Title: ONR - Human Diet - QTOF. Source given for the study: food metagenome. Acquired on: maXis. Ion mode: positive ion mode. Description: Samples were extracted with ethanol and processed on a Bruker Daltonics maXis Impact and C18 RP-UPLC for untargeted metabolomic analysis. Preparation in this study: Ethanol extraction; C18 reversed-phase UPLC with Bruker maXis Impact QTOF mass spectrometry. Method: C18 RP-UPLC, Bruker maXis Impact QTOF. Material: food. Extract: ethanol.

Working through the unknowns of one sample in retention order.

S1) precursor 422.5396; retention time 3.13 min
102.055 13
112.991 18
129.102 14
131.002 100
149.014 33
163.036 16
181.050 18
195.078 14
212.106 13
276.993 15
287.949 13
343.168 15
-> Small ions: 129.102 C6H13N2O+, 102.055 C4H8NO2+. No confident formula. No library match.

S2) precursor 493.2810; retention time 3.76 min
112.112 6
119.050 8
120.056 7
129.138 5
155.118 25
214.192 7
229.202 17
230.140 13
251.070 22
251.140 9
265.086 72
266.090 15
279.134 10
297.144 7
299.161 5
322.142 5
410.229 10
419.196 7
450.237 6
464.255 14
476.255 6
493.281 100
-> [M+H]+ of C28H36N4O4; a weak lead is O=C1CC2NCCCNCCCCN(CCCN1)C(=O)C1c3c(cccc32)OC1c1ccc(O)cc1 or something close to it. Estimated probability 0.51.
Assigned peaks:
- m/z 112.112 C7H14N+
- m/z 119.050 C8H7O+
- m/z 120.056 C6H6N3+
- m/z 155.118 C8H15N2O+
- m/z 214.192 C11H24N3O+
- m/z 229.202 C11H25N4O+
- m/z 230.140 C11H20NO4+
- m/z 251.070 C16H11O3+
- m/z 251.140 C13H19N2O3+
- m/z 265.086 C17H13O3+
- m/z 279.134 C14H19N2O4+
- m/z 419.196 C25H27N2O4+ (loss of C3H10N2)
- m/z 464.255 C27H34N3O4+ (loss of CH3N)
- m/z 476.255 C28H34N3O4+ (loss of NH3)
- m/z 493.281 C28H37N4O4+ precursor
Ranked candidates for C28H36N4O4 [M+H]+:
- O=C1C2c3cc(ccc3OC2c2ccc(O)cc2)C2CC(O)=NCCCN1CCCCNCCCN2 0.27
- O=C1CC2NCCCNCCCCN(CCCN1)C(=O)C=Cc1ccc(O)c(c1)Oc1ccc2cc1 0.15
- O=C1CC2NCCCNCCCCN(CCCN1)C(=O)C1c3c(cccc32)OC1c1ccc(O)cc1 0.14
- not listed 0.44

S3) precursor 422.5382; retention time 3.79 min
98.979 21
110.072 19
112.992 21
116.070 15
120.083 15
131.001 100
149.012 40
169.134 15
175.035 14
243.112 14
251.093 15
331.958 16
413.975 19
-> Small ions: 169.134 C9H17N2O+, 116.070 C5H10NO2+, 110.072 C5H8N3+. Possible markers: 110.072 (histidine immonium). No confident formula. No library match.

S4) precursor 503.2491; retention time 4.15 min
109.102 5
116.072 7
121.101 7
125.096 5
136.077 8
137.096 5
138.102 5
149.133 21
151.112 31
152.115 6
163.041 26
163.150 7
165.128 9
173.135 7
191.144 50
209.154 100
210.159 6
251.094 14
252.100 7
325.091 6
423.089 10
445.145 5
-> Small ions: 165.128 C11H17O+, 151.112 C10H15O+, 149.133 C11H17+, 137.096 C9H13O+, 125.096 C8H13O+, 121.101 C9H13+. No confident formula. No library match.

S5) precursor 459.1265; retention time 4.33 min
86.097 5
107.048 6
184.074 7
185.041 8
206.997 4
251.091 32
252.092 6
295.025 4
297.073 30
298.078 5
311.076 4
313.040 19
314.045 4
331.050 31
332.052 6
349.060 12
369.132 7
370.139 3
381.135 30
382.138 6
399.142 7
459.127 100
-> Precursor loses C6H10O5 to 297.073. Small ions: 86.097 C5H12N+. No confident formula. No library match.

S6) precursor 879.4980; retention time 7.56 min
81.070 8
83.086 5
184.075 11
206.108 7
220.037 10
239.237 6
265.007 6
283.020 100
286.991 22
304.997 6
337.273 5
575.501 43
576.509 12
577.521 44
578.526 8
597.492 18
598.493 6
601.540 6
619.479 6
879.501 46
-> Small ions: 83.086 C6H11+, 81.070 C6H9+. No confident formula. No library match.

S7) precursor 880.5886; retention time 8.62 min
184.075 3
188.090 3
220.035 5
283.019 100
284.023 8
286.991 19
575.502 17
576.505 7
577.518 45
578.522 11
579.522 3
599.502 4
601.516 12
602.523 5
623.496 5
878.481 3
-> Composition C45H87NO13P+; not identified further. This scan alone may not settle the call.

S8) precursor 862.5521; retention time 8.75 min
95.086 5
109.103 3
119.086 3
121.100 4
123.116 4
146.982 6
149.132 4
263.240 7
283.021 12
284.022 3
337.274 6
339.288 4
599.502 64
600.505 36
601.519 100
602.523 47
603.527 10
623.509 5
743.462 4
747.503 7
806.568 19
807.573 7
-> Probably PI 36:3, C45H81O13P, as [M+H]+. What was isolated is the M+1 isotope of that ion. Estimated probability 0.71.

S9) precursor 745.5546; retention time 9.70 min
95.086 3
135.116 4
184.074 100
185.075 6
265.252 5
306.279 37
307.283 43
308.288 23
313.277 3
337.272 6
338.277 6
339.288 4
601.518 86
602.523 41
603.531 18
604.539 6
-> Best ion formula, uncertain: C41H79NO8P+. What was isolated is the M+1 isotope of that ion.

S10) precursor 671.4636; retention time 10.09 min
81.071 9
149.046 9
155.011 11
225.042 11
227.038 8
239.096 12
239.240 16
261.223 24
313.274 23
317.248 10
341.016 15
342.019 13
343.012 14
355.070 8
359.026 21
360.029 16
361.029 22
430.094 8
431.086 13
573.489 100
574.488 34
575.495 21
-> Likely formula C37H67O8P ([M+H]+, ion C37H68O8P+).

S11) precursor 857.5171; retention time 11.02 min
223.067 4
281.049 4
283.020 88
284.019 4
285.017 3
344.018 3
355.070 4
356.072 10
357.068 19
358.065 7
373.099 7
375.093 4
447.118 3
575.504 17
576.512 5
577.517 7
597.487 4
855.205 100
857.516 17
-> Best ion formula, uncertain: C43H79NaO13P+.
